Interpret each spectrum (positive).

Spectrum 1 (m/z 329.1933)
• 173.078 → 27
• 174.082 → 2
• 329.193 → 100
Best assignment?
Ion formula probably C15H30NaO6+. Confidence 0.85. RT = 400 s.
Assigned peaks: 173.078 C6H14NaO4+; 329.193 C15H30NaO6+ (precursor)

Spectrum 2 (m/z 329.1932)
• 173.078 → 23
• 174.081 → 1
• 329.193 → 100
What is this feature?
Ion formula probably C15H30NaO6+. Confidence 0.85. RT = 402 s.
Assigned peaks: 173.078 C6H14NaO4+; 329.193 C15H30NaO6+ (precursor)

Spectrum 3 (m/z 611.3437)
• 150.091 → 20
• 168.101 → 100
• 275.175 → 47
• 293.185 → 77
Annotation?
Likely formula C33H46N4O7 ([M+H]+, ion C33H47N4O7+). Class: Tetrapyrroles and derivatives. A better scan would help confirm this. Confidence 0.85. RT = 402 s.
Assigned peaks: 150.091 C9H12NO+; 168.101 C9H14NO2+; 275.175 C16H23N2O2+; 293.185 C16H25N2O3+

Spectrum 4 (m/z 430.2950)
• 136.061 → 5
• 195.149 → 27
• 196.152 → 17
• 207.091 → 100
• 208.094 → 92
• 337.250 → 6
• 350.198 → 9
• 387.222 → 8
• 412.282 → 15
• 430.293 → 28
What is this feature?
Ion formula C26H40NO4+; adduct and structure open. A better scan would help confirm this. RT = 408 s

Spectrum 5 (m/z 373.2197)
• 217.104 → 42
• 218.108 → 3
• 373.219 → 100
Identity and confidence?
Likely formula C17H34O7 ([M+Na]+, ion C17H34NaO7+). Confidence 0.78. RT = 408 s.
Assigned peaks: 217.104 C8H18NaO5+; 373.219 C17H34NaO7+ (precursor)

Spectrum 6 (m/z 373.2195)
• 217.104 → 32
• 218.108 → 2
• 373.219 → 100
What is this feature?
Likely formula C17H34O7 ([M+Na]+, ion C17H34NaO7+). Confidence 0.78. RT = 409 s.
Assigned peaks: 217.104 C8H18NaO5+; 373.219 C17H34NaO7+ (precursor)

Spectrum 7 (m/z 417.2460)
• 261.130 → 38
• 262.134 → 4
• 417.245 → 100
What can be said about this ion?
Likely formula C19H38O8 ([M+Na]+, ion C19H38NaO8+). Confidence 0.90. RT = 414 s.
Assigned peaks: 261.130 C10H22NaO6+; 417.245 C19H38NaO8+ (precursor)

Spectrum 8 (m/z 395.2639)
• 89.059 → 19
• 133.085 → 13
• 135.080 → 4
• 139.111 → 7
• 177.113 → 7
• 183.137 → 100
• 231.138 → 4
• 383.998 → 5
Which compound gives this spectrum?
Ion formula probably C19H39O8+. A better scan would help confirm this. Confidence 0.76. RT = 414 s.
Assigned peaks: 89.059 C4H9O2+; 135.080 C9H11O+; 139.111 C9H15O+; 183.137 C11H19O2+

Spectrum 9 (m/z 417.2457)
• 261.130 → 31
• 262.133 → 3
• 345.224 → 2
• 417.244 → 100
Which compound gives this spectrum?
Likely formula C19H38O8 ([M+Na]+, ion C19H38NaO8+). Confidence 0.89. RT = 416 s.
Assigned peaks: 261.130 C10H22NaO6+; 345.224 C16H34NaO6+ (loss of C3H4O2); 417.244 C19H38NaO8+ (precursor)

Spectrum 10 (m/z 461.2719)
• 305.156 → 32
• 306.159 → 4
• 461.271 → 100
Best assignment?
Ion formula probably C21H42NaO9+. Confidence 0.67. RT = 419 s.
Assigned peaks: 305.156 C12H26NaO7+; 461.271 C21H42NaO9+ (precursor)

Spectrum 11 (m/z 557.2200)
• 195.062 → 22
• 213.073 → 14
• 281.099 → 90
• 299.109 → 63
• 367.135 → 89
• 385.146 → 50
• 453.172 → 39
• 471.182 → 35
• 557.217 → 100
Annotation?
[M+Na]+ of C24H38O13, probably CC(O)CC(=O)OC(C)CC(=O)OC(C)CC(=O)OC(C)CC(=O)OC(C)CC(=O)OC(C)CC(=O)O. Confidence 0.79. RT = 425 s.
Assigned peaks: 195.062 C8H12NaO4+; 213.073 C8H14NaO5+; 281.099 C12H18NaO6+; 299.109 C12H20NaO7+; 367.135 C16H24NaO8+; 385.146 C16H26NaO9+; 453.172 C20H30NaO10+; 471.182 C20H32NaO11+ (loss of C4H6O2); 557.217 C24H38NaO13+ (precursor)
Structure candidates for C24H38O13 [M+Na]+, most likely first: CC(O)CC(=O)OC(C)CC(=O)OC(C)CC(=O)OC(C)CC(=O)OC(C)CC(=O)OC(C)CC(=O)O 79%; none of these 21%

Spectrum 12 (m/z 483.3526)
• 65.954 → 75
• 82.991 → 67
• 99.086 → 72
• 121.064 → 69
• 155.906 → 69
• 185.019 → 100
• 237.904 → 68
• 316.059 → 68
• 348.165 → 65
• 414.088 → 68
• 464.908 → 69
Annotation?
Ion formula C24H51O9+; adduct and structure open. A better scan would help confirm this. RT = 426 s

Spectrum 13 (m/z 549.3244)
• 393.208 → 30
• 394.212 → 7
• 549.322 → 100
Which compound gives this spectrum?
Likely formula C25H50O11 ([M+Na]+, ion C25H50NaO11+). This ion alone may not settle the call. Confidence 0.88. RT = 427 s.
Assigned peaks: 393.208 C16H34NaO9+; 549.322 C25H50NaO11+ (precursor)

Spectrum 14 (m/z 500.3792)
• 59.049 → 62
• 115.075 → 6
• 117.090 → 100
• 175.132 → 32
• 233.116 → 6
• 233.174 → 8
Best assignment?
[M+NH4]+ of C24H50O9, probably PPG (8), CC(O)COC(C)COC(C)COC(C)COC(C)COC(C)COC(C)COC(C)CO. Class: Organooxygen compounds. Confidence 0.71. RT = 427 s.
Assigned peaks: 59.049 C3H7O+; 115.075 C6H11O2+; 117.090 C6H13O2+; 175.132 C9H19O3+; 233.116 C14H17O3+; 233.174 C12H25O4+
Structure candidates for C24H50O9 [M+NH4]+, most likely first: PPG (8), CC(O)COC(C)COC(C)COC(C)COC(C)COC(C)COC(C)COC(C)CO 71%; CC(O)COC(C)COC(C)COC(C)COCC(C)OCC(C)OCC(C)OCC(C)O 6%; none of these 23%

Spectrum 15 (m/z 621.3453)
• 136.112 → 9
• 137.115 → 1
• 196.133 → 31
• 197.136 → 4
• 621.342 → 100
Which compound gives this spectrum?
Ion formula C28H54NaO13+; adduct and structure open. This ion alone may not settle the call. RT = 432 s

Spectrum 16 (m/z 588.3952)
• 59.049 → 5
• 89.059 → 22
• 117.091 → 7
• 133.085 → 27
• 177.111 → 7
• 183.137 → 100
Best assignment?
Ion formula probably C27H58NO12+. Confidence 0.70. RT = 432 s.
Assigned peaks: 59.049 C3H7O+; 89.059 C4H9O2+; 117.091 C6H13O2+; 177.111 C8H17O4+; 183.137 C11H19O2+

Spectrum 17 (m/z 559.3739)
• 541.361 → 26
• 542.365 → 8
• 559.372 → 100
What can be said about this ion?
Ion formula probably C32H51N2O6+. Confidence 0.57. RT = 434 s.
Assigned peaks: 541.361 C32H49N2O5+ (loss of H2O); 559.372 C32H51N2O6+ (precursor)
Structure candidates for C32H50N2O6 [M+H]+, most likely first: CC1CC(C)CC(C)C(O)C(C#N)=CC=CCC(C2CCCC2C(=O)N2CCOCC2)OC(=O)CC(O)C(C)C1 12%; CC1(C)CC(C(CC(=O)O)NC(=O)CON=C2C=C3CCC4C(CCC5(C)C4CCC5(C)O)C3(C)CC2)CCO1 4%; none of these 84%

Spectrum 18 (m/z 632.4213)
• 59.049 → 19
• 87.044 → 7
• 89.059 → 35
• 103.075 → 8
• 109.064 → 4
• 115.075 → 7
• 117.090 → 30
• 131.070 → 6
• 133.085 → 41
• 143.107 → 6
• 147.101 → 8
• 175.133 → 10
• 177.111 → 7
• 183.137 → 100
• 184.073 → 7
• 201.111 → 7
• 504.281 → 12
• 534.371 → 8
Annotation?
Likely formula C29H58O13 ([M+NH4]+, ion C29H62NO13+). Confidence 0.82. RT = 436 s.
Assigned peaks: 59.049 C3H7O+; 87.044 C4H7O2+; 89.059 C4H9O2+; 103.075 C5H11O2+; 109.064 C7H9O+; 115.075 C6H11O2+; 117.090 C6H13O2+; 131.070 C6H11O3+; 143.107 C8H15O2+; 147.101 C7H15O3+; 175.133 C9H19O3+; 177.111 C8H17O4+; 183.137 C11H19O2+; 201.111 C10H17O4+

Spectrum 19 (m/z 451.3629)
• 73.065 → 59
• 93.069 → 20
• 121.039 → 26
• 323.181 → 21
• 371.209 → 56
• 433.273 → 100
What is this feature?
Ion formula C24H51O7+; adduct and structure open. A better scan would help confirm this. RT = 445 s

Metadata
Source given for the study: environmental samples
Instrument: LTQ Orbitrap Elite
Sample: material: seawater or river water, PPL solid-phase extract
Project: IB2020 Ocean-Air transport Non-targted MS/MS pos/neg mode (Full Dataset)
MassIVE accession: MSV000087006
